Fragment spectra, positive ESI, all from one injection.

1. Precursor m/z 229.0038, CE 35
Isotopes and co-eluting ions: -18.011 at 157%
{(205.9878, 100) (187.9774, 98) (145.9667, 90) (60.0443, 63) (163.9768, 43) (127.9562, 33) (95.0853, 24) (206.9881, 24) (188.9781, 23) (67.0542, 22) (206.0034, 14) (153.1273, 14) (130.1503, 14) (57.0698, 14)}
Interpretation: Reads as inorganic or metal-containing ion. This scan alone may not settle the call. It comes off at 103 s.

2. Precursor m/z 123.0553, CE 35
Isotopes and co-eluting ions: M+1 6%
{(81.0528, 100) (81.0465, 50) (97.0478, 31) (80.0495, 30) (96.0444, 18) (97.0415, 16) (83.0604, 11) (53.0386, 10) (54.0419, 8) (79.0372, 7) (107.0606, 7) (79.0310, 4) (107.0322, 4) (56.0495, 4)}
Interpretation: Best ion formula, uncertain: C6H7N2O+. Much of the strong signal is not assigned to this ion. It comes off at 103 s.

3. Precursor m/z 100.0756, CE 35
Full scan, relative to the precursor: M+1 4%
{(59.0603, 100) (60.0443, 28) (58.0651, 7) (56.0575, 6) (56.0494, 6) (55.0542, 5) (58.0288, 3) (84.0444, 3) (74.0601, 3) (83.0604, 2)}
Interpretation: Ion formula C5H10NO+; adduct and structure open. Much of the strong signal is not assigned to this ion. It comes off at 104 s.

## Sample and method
Source: Homo sapiens
Mass spectrometer: Thermo Orbitrap Fusion Lumos Tribrid
Clinical group: leukemia
Method: HILIC positive mode
Material: pre-infusion CD19 CAR-T cells
This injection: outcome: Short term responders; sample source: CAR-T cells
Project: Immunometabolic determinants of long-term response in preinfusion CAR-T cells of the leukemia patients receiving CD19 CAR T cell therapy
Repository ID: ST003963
